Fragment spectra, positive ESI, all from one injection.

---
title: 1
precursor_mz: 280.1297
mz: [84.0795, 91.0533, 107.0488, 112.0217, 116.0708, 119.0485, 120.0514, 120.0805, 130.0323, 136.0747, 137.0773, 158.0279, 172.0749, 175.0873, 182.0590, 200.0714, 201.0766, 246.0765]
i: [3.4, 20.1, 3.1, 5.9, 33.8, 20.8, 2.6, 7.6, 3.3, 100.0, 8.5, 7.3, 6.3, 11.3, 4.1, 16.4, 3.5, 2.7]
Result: Tentative composition C13H18N3O4+. Likely class: Carboxylic acids and derivatives. Confidence 0.58. Eluted at 105 s.

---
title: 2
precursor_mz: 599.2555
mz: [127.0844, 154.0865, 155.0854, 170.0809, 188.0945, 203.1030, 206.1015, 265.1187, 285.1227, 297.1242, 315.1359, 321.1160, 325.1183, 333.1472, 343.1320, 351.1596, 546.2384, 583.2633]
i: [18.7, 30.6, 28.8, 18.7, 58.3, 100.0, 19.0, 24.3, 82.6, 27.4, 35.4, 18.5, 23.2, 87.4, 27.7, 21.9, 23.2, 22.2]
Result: By mass alone: 155.0854 C12H11+, 154.0865 C8H12NO2+. No formula scored well. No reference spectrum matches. Eluted at 102 s.

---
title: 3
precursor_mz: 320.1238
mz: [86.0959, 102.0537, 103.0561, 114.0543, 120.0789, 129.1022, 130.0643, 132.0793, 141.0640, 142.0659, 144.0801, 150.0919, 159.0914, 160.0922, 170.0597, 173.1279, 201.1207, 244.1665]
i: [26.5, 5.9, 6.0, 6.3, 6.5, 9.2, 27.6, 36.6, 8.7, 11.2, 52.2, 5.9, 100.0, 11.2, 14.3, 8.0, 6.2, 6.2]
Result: Likely Tryptophyl-Aspartate, NC(Cc1c[nH]c2ccccc12)C(=O)NC(CC(=O)O)C(=O)O or a close isomer (C15H17N3O5, [M+H]+). Likely class: Carboxylic acids and derivatives. Confidence 0.71. Eluted at 104 s.
Ranked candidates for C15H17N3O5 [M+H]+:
0.71 Tryptophyl-Aspartate, NC(Cc1c[nH]c2ccccc12)C(=O)NC(CC(=O)O)C(=O)O
0.29 none of these

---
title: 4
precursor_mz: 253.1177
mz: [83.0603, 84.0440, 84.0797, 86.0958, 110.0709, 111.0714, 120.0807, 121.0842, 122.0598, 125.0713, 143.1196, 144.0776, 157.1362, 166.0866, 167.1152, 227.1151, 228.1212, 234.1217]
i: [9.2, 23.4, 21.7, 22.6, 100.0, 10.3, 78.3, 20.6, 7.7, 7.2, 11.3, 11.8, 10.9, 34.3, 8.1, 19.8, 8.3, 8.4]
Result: Tentative composition C12H17N2O4+. Likely class: Carboxylic acids and derivatives. Confidence 0.73. Eluted at 99 s.

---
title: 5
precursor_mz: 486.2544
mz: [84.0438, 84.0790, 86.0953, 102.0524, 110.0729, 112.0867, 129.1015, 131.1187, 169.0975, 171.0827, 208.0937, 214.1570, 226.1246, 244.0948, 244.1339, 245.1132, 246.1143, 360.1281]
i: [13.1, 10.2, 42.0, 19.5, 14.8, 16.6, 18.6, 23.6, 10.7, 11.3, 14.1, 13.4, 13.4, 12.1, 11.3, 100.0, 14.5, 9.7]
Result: Tentative composition C21H36N5O8+. A better scan would help confirm this. Confidence 0.71. Eluted at 101 s.

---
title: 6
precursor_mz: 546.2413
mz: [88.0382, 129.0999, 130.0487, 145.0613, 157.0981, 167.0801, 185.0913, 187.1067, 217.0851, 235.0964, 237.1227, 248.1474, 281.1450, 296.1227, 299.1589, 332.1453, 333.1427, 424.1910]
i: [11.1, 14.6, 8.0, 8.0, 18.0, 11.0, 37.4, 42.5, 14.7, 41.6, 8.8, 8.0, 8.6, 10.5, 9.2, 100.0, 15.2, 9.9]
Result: Tentative composition C22H36N5O11+. Confidence 0.61. Eluted at 100 s.

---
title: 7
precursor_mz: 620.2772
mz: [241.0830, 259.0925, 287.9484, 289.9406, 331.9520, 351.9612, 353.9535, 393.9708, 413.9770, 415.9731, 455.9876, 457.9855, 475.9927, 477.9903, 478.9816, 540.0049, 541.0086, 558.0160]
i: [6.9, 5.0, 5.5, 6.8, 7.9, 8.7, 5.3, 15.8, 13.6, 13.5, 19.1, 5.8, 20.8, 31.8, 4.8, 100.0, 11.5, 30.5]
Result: The ion is C25H42N5O13+. A better scan would help confirm this. Much of the strong signal is not assigned to this ion. Eluted at 97 s.

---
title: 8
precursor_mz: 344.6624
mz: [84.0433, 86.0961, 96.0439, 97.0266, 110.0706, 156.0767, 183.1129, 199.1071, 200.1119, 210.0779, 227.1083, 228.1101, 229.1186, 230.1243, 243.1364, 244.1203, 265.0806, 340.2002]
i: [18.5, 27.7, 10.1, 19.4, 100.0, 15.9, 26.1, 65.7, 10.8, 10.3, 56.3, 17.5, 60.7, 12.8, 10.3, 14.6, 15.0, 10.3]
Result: By mass alone: 110.0706 C5H8N3+, 86.0961 C5H12N+. Commonly read as 110.0706 (histidine immonium), 86.0961 (leucine or isoleucine immonium), though other structures fit. No formula scored well. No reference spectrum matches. Eluted at 103 s.

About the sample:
Sample origin: Cutibacterium acnes
Acquired on: maXis
Preparation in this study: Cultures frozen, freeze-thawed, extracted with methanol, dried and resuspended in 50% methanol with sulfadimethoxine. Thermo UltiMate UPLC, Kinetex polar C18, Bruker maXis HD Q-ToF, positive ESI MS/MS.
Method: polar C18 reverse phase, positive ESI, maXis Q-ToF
Material: bacterial culture
Strain: Propionibacterium acnes HL110PA1
Medium: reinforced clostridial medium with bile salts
Time: 72 h anaerobic incubation
Extract: methanol
Data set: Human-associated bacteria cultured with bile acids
